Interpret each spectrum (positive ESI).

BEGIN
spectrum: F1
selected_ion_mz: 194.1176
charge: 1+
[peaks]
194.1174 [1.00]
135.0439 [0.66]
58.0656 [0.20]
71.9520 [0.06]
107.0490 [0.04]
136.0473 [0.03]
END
Neutral losses: C3H9N to 135.0439. Tentatively (4-carboxyphenyl)methyl-trimethylazanium, C[N+](C)(C)Cc1ccc(C(=O)O)cc1 (C11H16NO2, [M]+). Elutes at 177 s.
Possible structures for C11H16NO2 [M]+ (probability): (4-carboxyphenyl)methyl-trimethylazanium, C[N+](C)(C)Cc1ccc(C(=O)O)cc1, p=0.57; (3-carboxyphenyl)methyl-trimethylazanium, C[N+](C)(C)Cc1cccc(C(=O)O)c1, p=0.06; something else, p=0.37

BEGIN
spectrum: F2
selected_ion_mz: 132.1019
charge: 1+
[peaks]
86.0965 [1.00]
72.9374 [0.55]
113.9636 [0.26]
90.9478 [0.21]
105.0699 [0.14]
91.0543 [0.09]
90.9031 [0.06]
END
Neutral losses: CH2O2 to 86.0965. Likely formula C6H13NO2 ([M+H]+, ion C6H14NO2+). Much of the strong signal is not assigned to this ion. Elutes at 183 s.

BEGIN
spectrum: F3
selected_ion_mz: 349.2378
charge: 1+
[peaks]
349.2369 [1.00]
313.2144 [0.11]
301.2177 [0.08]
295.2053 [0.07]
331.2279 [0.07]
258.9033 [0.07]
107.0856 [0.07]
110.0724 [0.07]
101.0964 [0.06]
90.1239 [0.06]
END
Neutral losses: H2O to 331.2279, 3 H2O to 295.2053. Composition C21H33O4+; not identified further. Likely class: Steroids and steroid derivatives. Elutes at 188 s.

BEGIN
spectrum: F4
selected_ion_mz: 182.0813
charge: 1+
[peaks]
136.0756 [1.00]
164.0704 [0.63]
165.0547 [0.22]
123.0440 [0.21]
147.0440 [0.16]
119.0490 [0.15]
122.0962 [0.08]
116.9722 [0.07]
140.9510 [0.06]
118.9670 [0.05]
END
Neutral losses: NH3 to 165.0547, H2O to 164.0704, H2O + NH3 to 147.0440, CH2O2 to 136.0756. Likely Tyrosine, NC(Cc1ccc(O)cc1)C(=O)O (C9H11NO3, [M+H]+). Elutes at 188 s.
Possible structures for C9H11NO3 [M+H]+ (probability): Tyrosine, NC(Cc1ccc(O)cc1)C(=O)O, p=0.87; something else, p=0.13

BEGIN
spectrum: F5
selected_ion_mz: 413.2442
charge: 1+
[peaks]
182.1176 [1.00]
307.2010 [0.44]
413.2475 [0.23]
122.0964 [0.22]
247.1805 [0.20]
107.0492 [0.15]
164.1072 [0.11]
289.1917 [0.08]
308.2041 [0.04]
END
Tentative composition C24H33N2O4+. Elutes at 189 s.

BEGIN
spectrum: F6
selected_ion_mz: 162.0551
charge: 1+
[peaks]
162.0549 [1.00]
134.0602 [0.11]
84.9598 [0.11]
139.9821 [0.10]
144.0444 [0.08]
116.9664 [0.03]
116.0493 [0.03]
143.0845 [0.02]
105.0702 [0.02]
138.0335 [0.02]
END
Neutral losses: H2O to 144.0444, CO to 134.0602, CH2O2 to 116.0493. Tentative composition C9H8NO2+. Elutes at 192 s.

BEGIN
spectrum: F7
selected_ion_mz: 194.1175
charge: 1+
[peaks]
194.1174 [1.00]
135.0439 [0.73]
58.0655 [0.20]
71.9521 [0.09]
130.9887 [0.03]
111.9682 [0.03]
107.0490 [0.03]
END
Neutral losses: C3H9N to 135.0439. Tentatively (4-carboxyphenyl)methyl-trimethylazanium, C[N+](C)(C)Cc1ccc(C(=O)O)cc1 (C11H16NO2, [M]+). Elutes at 199 s.
Possible structures for C11H16NO2 [M]+ (probability): (4-carboxyphenyl)methyl-trimethylazanium, C[N+](C)(C)Cc1ccc(C(=O)O)cc1, p=0.57; (3-carboxyphenyl)methyl-trimethylazanium, C[N+](C)(C)Cc1cccc(C(=O)O)c1, p=0.06; something else, p=0.37

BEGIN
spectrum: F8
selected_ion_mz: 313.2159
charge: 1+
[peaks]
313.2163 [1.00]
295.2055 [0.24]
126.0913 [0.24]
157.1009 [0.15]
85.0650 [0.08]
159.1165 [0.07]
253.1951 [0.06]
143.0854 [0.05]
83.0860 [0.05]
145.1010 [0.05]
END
Neutral losses: H2O to 295.2055, C2H4O2 to 253.1951. Tentatively dydrogesterone, CC(=O)C1CCC2C3C=CC4=CC(=O)CCC4(C)C3CCC12C or a related isomer (C21H28O2, [M+H]+). Elutes at 200 s.
Possible structures (probability): dydrogesterone, CC(=O)C1CCC2C3C=CC4=CC(=O)CCC4(C)C3CCC12C as [M+H]+, p=0.37; 6beta-hydroxyprogesterone, CC(=O)C1CCC2C3CC(O)C4=CC(=O)CCC4(C)C3CCC12C as [M+H-H2O]+, p=0.14; 7-Ketopregnenolone, CC(=O)C1CCC2C3C(=O)C=C4CC(O)CCC4(C)C3CCC12C as [M+H-H2O]+, p=0.11; something else, p=0.38

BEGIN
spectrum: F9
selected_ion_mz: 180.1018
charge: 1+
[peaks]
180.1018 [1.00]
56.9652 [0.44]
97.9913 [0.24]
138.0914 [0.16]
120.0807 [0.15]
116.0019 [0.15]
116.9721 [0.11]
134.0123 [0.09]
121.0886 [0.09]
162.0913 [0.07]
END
Neutral losses: H2O to 162.0913, C2H2O to 138.0914, C2H4O2 to 120.0807. Composition C10H14NO2+; not identified further. Elutes at 201 s.

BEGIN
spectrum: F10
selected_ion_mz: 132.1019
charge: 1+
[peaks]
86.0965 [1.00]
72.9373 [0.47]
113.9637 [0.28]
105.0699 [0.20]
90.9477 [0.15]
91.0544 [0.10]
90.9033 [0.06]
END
Neutral losses: CH2O2 to 86.0965. Likely formula C6H13NO2 ([M+H]+, ion C6H14NO2+). Much of the strong signal is not assigned to this ion. Elutes at 202 s.

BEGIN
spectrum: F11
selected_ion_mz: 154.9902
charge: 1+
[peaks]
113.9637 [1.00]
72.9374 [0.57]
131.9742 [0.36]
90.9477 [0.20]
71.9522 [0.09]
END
Likely inorganic or metal-containing ion. Elutes at 203 s.

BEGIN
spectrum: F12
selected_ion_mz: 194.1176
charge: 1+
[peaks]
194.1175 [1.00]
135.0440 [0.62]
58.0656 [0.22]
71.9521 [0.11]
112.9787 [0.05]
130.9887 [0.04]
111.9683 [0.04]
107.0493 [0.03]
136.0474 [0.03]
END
Neutral losses: C3H9N to 135.0440. Likely formula C11H16NO2 ([M]+, ion C11H16NO2+). Elutes at 210 s.
Possible structures for C11H16NO2 [M]+ (probability): (4-carboxyphenyl)methyl-trimethylazanium, C[N+](C)(C)Cc1ccc(C(=O)O)cc1, p=0.48; (3-carboxyphenyl)methyl-trimethylazanium, C[N+](C)(C)Cc1cccc(C(=O)O)c1, p=0.03; something else, p=0.49

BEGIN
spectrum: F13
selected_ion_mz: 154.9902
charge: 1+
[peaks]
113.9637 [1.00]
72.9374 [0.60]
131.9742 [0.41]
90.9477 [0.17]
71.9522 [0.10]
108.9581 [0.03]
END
Likely inorganic or metal-containing ion. Elutes at 221 s.

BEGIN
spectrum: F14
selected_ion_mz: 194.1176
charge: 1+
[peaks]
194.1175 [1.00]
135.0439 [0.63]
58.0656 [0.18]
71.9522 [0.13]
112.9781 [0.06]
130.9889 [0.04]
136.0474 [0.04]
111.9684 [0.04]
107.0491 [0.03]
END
Neutral losses: C3H9N to 135.0439. Likely formula C11H16NO2 ([M]+, ion C11H16NO2+). Elutes at 222 s.
Possible structures for C11H16NO2 [M]+ (probability): (4-carboxyphenyl)methyl-trimethylazanium, C[N+](C)(C)Cc1ccc(C(=O)O)cc1, p=0.48; (3-carboxyphenyl)methyl-trimethylazanium, C[N+](C)(C)Cc1cccc(C(=O)O)c1, p=0.03; something else, p=0.49

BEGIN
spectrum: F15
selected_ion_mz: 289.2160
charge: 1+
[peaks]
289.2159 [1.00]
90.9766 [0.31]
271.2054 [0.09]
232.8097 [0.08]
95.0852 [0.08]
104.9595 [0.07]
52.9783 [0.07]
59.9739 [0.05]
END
Neutral losses: H2O to 271.2054. Tentative composition C19H29O2+. Elutes at 228 s.

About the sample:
Species: Rattus
Acquired on: Q Exactive
Preparation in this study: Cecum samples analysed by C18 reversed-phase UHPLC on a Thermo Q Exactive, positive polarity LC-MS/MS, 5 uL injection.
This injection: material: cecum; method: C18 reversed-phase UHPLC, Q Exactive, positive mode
Data set: SEED - Rat Cecum
